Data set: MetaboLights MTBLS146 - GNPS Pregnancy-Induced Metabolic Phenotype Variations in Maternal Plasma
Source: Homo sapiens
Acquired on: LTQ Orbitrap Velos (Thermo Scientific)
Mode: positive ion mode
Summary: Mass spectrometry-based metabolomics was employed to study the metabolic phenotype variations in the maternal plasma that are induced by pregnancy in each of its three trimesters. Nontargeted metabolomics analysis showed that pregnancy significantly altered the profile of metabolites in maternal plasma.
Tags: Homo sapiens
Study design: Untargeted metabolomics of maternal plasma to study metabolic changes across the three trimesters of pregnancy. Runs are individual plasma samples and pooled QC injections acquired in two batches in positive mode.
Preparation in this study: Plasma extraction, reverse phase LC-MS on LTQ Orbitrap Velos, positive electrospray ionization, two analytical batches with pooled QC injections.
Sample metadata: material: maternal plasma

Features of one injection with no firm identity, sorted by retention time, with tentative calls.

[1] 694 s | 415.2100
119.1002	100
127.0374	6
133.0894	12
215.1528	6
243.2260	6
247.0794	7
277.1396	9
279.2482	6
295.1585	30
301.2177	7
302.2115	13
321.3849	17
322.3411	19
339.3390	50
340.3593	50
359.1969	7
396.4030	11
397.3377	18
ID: Best ion formula, uncertain: C24H31O6+. This scan alone may not settle the call. Much of the strong signal is not assigned to this ion.

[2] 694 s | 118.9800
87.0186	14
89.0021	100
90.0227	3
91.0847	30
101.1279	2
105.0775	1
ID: Reads as inorganic or metal-containing ion. This scan alone may not settle the call.

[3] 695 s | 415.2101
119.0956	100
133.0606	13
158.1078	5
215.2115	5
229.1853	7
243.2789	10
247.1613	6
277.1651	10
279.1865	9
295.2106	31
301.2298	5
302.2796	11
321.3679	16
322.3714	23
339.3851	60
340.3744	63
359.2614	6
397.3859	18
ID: Best ion formula, uncertain: C24H31O6+. This scan alone may not settle the call. Much of the strong signal is not assigned to this ion.

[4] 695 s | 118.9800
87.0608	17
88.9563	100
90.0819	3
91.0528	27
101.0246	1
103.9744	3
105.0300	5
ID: Reads as inorganic or metal-containing ion. This scan alone may not settle the call.

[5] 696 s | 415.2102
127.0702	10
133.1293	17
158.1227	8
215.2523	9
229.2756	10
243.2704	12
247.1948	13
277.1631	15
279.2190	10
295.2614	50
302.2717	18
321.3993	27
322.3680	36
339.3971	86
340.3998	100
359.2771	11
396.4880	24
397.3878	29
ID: Best ion formula, uncertain: C24H31O6+. This scan alone may not settle the call. Much of the strong signal is not assigned to this ion.

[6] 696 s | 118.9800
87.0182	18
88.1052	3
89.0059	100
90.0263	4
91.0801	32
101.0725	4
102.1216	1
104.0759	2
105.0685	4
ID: Reads as inorganic or metal-containing ion. This scan alone may not settle the call.

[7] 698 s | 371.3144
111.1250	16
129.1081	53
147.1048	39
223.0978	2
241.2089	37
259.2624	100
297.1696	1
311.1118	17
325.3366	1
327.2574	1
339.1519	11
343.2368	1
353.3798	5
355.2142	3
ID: Best ion formula, uncertain: C22H43O4+. This scan alone may not settle the call. Much of the strong signal is not assigned to this ion.

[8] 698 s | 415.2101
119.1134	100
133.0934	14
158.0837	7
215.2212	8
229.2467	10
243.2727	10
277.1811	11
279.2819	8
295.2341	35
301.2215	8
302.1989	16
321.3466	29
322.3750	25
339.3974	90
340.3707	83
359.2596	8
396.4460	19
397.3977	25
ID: Best ion formula, uncertain: C24H31O6+. This scan alone may not settle the call. Much of the strong signal is not assigned to this ion.
